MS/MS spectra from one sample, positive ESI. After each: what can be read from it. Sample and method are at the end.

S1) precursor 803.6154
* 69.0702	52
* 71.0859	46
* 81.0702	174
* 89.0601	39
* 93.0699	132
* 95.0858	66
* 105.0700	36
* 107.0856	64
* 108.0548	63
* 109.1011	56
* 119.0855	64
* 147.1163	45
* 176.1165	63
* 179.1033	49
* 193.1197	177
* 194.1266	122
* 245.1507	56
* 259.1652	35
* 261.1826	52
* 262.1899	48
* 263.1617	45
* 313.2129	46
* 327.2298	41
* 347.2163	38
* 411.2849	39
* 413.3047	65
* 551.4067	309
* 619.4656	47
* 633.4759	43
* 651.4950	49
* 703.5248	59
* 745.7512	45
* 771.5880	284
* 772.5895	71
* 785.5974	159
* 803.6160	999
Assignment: By mass alone: 119.0855 C9H11+, 109.1011 C8H13+, 107.0856 C8H11+, 105.0700 C8H9+, 95.0858 C7H11+, 93.0699 C7H9+, 89.0601 C4H9O2+, 81.0702 C6H9+, 71.0859 C5H11+, 69.0702 C5H9+. Elutes at 493 s.

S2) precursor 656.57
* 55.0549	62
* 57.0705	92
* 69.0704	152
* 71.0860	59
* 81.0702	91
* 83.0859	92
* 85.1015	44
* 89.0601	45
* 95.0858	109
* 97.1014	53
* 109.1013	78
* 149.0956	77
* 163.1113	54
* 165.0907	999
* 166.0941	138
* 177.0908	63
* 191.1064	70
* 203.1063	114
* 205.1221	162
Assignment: By mass alone: 109.1013 C8H13+, 97.1014 C7H13+, 95.0858 C7H11+, 83.0859 C6H11+, 81.0702 C6H9+, 71.0860 C5H11+, 69.0704 C5H9+, 55.0549 C4H7+. Elutes at 491 s.

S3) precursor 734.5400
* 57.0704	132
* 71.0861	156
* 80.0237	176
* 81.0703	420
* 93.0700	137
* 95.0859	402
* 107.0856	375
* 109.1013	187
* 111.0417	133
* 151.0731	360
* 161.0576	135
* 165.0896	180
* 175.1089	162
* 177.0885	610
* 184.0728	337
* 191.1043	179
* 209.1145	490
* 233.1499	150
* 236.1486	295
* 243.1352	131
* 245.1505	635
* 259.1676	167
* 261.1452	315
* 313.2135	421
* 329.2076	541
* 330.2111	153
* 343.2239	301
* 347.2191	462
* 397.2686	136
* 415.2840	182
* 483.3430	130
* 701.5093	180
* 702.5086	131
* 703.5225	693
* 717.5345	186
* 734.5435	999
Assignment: By mass alone: 109.1013 C8H13+, 107.0856 C8H11+, 95.0859 C7H11+, 93.0700 C7H9+, 81.0703 C6H9+, 71.0861 C5H11+, 57.0704 C4H9+. Elutes at 491 s.

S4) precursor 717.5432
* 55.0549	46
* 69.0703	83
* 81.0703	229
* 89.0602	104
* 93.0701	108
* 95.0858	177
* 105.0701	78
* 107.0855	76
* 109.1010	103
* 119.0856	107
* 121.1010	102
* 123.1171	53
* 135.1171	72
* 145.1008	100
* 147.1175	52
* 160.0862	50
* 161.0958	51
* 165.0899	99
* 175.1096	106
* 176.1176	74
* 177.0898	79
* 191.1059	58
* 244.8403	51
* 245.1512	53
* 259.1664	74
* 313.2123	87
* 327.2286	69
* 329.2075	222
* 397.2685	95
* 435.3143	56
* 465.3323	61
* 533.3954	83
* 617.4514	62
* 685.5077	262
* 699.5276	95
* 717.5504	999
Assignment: By mass alone: 147.1175 C11H15+, 145.1008 C11H13+, 135.1171 C10H15+, 123.1171 C9H15+, 119.0856 C9H11+, 109.1010 C8H13+, 107.0855 C8H11+, 105.0701 C8H9+, 95.0858 C7H11+, 93.0701 C7H9+, 89.0602 C4H9O2+, 81.0703 C6H9+, 69.0703 C5H9+. Elutes at 493 s.

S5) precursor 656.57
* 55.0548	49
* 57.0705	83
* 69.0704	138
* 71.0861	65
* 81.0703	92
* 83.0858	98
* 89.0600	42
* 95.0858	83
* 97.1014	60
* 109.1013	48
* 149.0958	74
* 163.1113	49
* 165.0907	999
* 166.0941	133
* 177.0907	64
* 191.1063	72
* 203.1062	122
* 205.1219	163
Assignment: By mass alone: 149.0958 C10H13O+, 97.1014 C7H13+, 95.0858 C7H11+, 83.0858 C6H11+, 81.0703 C6H9+, 71.0861 C5H11+, 69.0704 C5H9+, 57.0705 C4H9+. Elutes at 488 s.

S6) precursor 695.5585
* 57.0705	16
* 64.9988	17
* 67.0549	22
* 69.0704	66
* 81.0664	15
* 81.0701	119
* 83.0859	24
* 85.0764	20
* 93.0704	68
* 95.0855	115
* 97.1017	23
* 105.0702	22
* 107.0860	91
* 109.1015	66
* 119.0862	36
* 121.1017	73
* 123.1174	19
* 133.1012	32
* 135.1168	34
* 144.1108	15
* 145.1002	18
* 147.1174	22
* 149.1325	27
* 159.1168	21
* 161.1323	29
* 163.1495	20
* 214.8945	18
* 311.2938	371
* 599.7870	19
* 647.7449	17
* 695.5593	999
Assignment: By mass alone: 161.1323 C12H17+, 159.1168 C12H15+, 149.1325 C11H17+, 147.1174 C11H15+, 135.1168 C10H15+, 133.1012 C10H13+, 123.1174 C9H15+, 119.0862 C9H11+, 109.1015 C8H13+, 107.0860 C8H11+, 105.0702 C8H9+, 97.1017 C7H13+, 95.0855 C7H11+, 93.0704 C7H9+, 85.0764 C4H9N2+, 83.0859 C6H11+, 81.0701 C6H9+, 69.0704 C5H9+. Elutes at 492 s.

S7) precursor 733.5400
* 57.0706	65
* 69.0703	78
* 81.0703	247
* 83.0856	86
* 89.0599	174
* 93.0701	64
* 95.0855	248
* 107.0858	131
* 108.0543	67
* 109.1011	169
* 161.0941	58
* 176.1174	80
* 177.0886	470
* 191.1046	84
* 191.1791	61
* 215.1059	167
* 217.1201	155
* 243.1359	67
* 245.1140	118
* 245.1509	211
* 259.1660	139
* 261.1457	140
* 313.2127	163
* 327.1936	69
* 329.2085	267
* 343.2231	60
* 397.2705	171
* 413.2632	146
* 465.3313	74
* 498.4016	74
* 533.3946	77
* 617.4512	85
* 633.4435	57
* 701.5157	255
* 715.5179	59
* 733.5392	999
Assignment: By mass alone: 109.1011 C8H13+, 107.0858 C8H11+, 95.0855 C7H11+, 93.0701 C7H9+, 89.0599 C4H9O2+, 83.0856 C6H11+, 81.0703 C6H9+, 69.0703 C5H9+. Elutes at 492 s.

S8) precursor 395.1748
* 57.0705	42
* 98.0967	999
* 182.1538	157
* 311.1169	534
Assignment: By mass alone: 98.0967 C6H12N+. Elutes at 493 s.

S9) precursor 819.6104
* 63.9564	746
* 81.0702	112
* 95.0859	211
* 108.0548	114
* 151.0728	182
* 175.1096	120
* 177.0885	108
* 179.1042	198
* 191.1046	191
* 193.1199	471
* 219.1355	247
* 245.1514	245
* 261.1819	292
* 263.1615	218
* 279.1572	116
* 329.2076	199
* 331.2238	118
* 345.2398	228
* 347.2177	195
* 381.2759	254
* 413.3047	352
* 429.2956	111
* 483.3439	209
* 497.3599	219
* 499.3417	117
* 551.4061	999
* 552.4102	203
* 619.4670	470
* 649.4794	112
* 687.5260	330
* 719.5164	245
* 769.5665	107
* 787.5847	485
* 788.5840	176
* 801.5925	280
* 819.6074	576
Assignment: By mass alone: 95.0859 C7H11+, 81.0702 C6H9+. Elutes at 492 s.

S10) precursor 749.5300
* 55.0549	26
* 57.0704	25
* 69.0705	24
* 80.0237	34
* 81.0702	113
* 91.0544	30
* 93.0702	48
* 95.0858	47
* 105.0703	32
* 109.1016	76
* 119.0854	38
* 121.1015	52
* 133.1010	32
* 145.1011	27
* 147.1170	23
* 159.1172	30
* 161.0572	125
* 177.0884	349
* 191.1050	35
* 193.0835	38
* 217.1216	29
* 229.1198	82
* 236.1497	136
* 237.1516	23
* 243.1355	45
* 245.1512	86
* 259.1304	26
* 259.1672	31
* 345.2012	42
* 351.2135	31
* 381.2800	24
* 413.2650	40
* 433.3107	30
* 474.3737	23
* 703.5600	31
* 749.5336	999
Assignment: By mass alone: 159.1172 C12H15+, 147.1170 C11H15+, 145.1011 C11H13+, 133.1010 C10H13+, 119.0854 C9H11+, 109.1016 C8H13+, 105.0703 C8H9+, 95.0858 C7H11+, 93.0702 C7H9+, 91.0544 C7H7+, 81.0702 C6H9+, 69.0705 C5H9+, 57.0704 C4H9+. Elutes at 489 s.

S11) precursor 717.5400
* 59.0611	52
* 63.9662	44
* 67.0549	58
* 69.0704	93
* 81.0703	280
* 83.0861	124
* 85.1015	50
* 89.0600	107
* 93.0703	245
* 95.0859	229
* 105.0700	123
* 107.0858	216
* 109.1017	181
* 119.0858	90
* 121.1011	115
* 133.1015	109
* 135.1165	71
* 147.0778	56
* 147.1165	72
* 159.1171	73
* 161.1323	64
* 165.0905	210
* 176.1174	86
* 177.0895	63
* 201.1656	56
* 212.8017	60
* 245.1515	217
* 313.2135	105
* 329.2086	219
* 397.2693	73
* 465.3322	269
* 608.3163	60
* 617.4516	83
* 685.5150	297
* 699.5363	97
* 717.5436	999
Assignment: By mass alone: 161.1323 C12H17+, 159.1171 C12H15+, 147.1165 C11H15+, 135.1165 C10H15+, 133.1015 C10H13+, 119.0858 C9H11+, 109.1017 C8H13+, 107.0858 C8H11+, 105.0700 C8H9+, 95.0859 C7H11+, 93.0703 C7H9+, 89.0600 C4H9O2+, 85.1015 C6H13+, 83.0861 C6H11+, 81.0703 C6H9+, 69.0704 C5H9+. Elutes at 489 s.

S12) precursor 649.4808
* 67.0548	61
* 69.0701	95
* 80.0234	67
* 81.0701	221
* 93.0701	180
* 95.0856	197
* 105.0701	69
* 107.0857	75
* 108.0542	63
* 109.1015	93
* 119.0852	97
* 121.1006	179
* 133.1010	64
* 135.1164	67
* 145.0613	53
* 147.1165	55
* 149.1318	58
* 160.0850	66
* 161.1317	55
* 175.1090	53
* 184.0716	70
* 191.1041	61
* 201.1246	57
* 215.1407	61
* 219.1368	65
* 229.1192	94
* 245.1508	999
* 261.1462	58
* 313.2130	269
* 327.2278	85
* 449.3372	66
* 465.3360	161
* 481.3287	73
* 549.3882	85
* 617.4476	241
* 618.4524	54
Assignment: By mass alone: 147.1165 C11H15+, 145.0613 C5H9N2O3+, 135.1164 C10H15+, 133.1010 C10H13+, 119.0852 C9H11+, 109.1015 C8H13+, 107.0857 C8H11+, 105.0701 C8H9+, 95.0856 C7H11+, 93.0701 C7H9+, 81.0701 C6H9+, 69.0701 C5H9+, 67.0548 C5H7+. Elutes at 492 s.

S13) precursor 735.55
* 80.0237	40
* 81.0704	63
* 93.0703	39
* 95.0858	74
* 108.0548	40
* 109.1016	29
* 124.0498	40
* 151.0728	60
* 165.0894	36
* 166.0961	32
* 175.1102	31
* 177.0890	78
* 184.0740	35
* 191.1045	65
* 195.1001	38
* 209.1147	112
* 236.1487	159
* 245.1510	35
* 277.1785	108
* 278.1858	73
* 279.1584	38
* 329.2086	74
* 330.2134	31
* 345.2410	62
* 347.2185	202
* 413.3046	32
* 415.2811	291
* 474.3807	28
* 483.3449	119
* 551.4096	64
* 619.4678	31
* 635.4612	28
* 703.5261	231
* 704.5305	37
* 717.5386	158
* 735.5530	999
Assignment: By mass alone: 109.1016 C8H13+, 95.0858 C7H11+, 93.0703 C7H9+, 81.0704 C6H9+. Elutes at 489 s.

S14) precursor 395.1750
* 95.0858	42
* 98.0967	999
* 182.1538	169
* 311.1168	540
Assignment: By mass alone: 98.0967 C6H12N+. Elutes at 489 s.

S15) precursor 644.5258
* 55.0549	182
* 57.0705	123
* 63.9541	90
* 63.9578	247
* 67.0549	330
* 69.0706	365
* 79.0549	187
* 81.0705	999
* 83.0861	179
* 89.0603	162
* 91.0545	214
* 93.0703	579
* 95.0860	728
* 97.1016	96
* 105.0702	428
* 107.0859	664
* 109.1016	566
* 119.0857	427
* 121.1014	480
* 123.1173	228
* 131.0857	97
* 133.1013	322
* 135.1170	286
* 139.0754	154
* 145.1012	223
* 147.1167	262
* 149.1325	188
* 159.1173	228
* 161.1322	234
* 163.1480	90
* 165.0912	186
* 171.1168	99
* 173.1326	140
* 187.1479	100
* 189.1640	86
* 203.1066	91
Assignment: By mass alone: 173.1326 C13H17+, 171.1168 C13H15+, 165.0912 C10H13O2+, 163.1480 C12H19+, 161.1322 C12H17+, 159.1173 C12H15+, 149.1325 C11H17+, 147.1167 C11H15+, 145.1012 C11H13+, 135.1170 C10H15+, 133.1013 C10H13+, 131.0857 C10H11+, 123.1173 C9H15+, 119.0857 C9H11+, 109.1016 C8H13+, 107.0859 C8H11+, 105.0702 C8H9+, 97.1016 C7H13+, 95.0860 C7H11+, 93.0703 C7H9+, 91.0545 C7H7+, 89.0603 C4H9O2+, 83.0861 C6H11+, 81.0705 C6H9+, 79.0549 C6H7+. Elutes at 490 s.

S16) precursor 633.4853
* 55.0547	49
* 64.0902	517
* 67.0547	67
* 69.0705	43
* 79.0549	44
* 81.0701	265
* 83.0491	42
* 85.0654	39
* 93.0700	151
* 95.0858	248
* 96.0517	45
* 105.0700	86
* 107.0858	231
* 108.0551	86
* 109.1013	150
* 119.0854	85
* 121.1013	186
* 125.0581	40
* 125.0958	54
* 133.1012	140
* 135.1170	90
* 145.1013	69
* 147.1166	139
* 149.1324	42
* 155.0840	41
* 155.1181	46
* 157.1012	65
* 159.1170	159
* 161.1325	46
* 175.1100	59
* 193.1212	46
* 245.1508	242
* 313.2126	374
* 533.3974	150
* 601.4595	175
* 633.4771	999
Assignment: By mass alone: 161.1325 C12H17+, 159.1170 C12H15+, 157.1012 C12H13+, 155.1181 C8H15N2O+, 149.1324 C11H17+, 147.1166 C11H15+, 145.1013 C11H13+, 135.1170 C10H15+, 133.1012 C10H13+, 125.0958 C8H13O+, 119.0854 C9H11+, 109.1013 C8H13+, 107.0858 C8H11+, 105.0700 C8H9+, 95.0858 C7H11+, 93.0700 C7H9+, 85.0654 C5H9O+, 83.0491 C5H7O+, 81.0701 C6H9+, 79.0549 C6H7+, 69.0705 C5H9+, 67.0547 C5H7+, 55.0547 C4H7+. Elutes at 493 s.

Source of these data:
Source: Euphorbiaceae
Mass spectrometer: Q-Exactive Plus
Study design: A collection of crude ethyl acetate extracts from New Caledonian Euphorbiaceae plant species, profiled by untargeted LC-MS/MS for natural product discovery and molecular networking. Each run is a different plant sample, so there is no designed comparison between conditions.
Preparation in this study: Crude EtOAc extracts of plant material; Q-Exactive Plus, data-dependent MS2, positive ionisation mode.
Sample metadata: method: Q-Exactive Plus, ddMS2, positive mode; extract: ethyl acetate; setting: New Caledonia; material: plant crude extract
Study: New Caledonian Euphorbiaceae part1
Keywords: euphorbiaceae, new-caledonia
Repository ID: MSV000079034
